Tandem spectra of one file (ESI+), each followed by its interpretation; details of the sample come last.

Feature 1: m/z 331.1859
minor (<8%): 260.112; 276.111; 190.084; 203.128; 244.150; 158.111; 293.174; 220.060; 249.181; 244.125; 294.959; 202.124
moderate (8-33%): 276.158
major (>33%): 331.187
Tentative formulas, best first: C15H27N2O6+ 0.18. tR 5.7 min.

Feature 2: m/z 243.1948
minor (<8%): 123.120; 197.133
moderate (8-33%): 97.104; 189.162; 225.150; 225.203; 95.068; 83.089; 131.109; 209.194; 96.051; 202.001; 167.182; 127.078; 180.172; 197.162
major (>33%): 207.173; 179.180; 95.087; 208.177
Tentative composition C14H27O3+. (p = 0.76). tR 5.5 min.
Ranked candidates for C14H26O3 [M+H]+: 5-hydroxy-14-methyl-oxacyclotetradecan-2-one, CC1CCCCCCCCC(O)CCC(=O)O1, p=0.11 | 3-decyl-5-hydroxyoxolan-2-one, CCCCCCCCCCC1CC(O)OC1=O, p=0.09 | 4-hydroxy-14-methyl-oxacyclotetradecan-2-one, CC1CCCCCCCCCC(O)CC(=O)O1, p=0.08 | not listed, p=0.72

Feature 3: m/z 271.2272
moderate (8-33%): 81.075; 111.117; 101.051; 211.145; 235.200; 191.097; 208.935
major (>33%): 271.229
Tentative composition C16H31O3+. A better scan would help confirm this. tR 5.9 min.

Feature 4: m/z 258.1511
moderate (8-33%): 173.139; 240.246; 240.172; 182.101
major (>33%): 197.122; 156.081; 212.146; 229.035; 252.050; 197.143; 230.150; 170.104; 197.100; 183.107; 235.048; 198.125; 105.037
Tentative composition C16H20NO2+. A better scan would help confirm this. tR 5.4 min.

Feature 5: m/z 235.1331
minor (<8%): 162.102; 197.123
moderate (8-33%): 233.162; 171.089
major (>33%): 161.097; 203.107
Assigned ions: 203.107 C13H15O2+, 161.097 C11H13O+. Likely formula C14H18O3 ([M+H]+, ion C14H19O3+). (p = 0.84). tR 5.7 min.

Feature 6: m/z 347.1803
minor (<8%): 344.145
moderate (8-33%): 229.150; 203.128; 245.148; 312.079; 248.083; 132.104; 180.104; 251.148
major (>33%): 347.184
Tentative composition C18H28NaO5+. This ion alone may not settle the call. tR 5.6 min.

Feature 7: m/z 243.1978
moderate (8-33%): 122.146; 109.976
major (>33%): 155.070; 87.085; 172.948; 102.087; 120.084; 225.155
Tentative composition C14H27O3+. A better scan would help confirm this. Some main peaks are unassigned, so the spectrum may be mixed. tR 5.5 min.

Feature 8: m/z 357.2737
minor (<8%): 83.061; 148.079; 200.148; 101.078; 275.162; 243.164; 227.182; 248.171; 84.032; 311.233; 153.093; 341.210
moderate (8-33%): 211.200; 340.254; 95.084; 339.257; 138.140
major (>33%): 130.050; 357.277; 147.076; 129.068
Tentatively Gln-C14:0, CCCCCCCCCCCCCC(=O)NC(CCC(N)=O)C(=O)O or a related isomer (C19H36N2O4, [M+H]+). Likely class: Carboxylic acids and derivatives. (p = 0.59). tR 5.6 min.
Ranked candidates for C19H36N2O4 [M+H]+: Gln-C14:0, CCCCCCCCCCCCCC(=O)NC(CCC(N)=O)C(=O)O, p=0.59 | not listed, p=0.41

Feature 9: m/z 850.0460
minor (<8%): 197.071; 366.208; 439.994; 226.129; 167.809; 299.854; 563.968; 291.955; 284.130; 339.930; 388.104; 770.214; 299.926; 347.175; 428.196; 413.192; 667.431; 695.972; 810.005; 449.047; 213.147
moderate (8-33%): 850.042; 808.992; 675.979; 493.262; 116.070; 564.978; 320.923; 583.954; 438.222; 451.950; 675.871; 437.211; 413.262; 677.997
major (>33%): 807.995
Neutral losses: C3H6 to 807.995. Small ions: 116.070 C5H10NO2+. tR 5.6 min.

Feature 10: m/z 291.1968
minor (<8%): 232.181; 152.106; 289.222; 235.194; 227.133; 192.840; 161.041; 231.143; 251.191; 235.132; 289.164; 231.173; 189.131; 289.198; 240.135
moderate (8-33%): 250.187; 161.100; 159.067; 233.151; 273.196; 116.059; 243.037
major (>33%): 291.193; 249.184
Assigned ions: 249.184 C16H25O2+, 233.151 C15H21O2+. Tentative composition C18H27O3+. (p = 0.80). tR 5.7 min.
Ranked candidates for C18H26O3 [M+H]+: Octinoxate, CCCCC(CC)COC(=O)C=Cc1ccc(OC)cc1, p=0.13 | COc1cc(C)c(OC(C)=O)c2c1C(C)CCC2C(C)C, p=0.04 | not listed, p=0.83

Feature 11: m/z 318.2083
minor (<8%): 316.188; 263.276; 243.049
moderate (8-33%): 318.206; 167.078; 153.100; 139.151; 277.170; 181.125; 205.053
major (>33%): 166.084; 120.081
Composition C19H28NO3+; not identified further. A better scan would help confirm this. (p = 0.93). tR 5.4 min.

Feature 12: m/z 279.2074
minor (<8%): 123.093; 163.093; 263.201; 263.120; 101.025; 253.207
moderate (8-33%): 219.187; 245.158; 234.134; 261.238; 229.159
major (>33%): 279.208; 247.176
Neutral losses: C2H4O2 to 219.187. Small ions: 123.093 C7H11N2+. tR 5.3 min.

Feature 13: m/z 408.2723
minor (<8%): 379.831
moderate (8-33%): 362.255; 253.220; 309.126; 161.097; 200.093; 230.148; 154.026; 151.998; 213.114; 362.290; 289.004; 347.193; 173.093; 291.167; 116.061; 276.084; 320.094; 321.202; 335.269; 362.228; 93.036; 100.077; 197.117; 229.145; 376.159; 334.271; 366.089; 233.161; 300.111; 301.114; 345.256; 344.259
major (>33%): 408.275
Tentative composition C23H38NO5+. A better scan would help confirm this. tR 5.7 min.

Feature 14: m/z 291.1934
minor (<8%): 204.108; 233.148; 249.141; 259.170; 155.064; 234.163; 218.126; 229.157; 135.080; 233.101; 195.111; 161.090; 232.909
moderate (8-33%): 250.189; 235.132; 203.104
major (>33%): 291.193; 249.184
Composition C18H27O3+; not identified further. A better scan would help confirm this. (p = 0.93). tR 5.7 min.
Ranked candidates for C18H26O3 [M+H]+: Octinoxate, CCCCC(CC)COC(=O)C=Cc1ccc(OC)cc1, p=0.13 | not listed, p=0.87

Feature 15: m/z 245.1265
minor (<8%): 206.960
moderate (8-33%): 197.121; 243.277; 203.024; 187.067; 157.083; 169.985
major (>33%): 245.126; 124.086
Tentative composition C14H17N2O2+. A better scan would help confirm this. tR 5.4 min.

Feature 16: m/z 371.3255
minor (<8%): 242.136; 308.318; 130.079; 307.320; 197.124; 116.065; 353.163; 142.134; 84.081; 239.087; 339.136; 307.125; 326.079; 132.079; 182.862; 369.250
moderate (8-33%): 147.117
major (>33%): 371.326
Tentative composition C21H43N2O3+. A better scan would help confirm this. tR 5.4 min.

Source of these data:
Organism or sample type: Staphylococcus haemolyticus
Acquired on: maXis
Extract: methanol
Setting: healthy human skin isolate
Medium: Tryptic Soy Broth
Material: bacterial culture supernatant extract
Project: Staphylococcus healthy skin isolates
MassIVE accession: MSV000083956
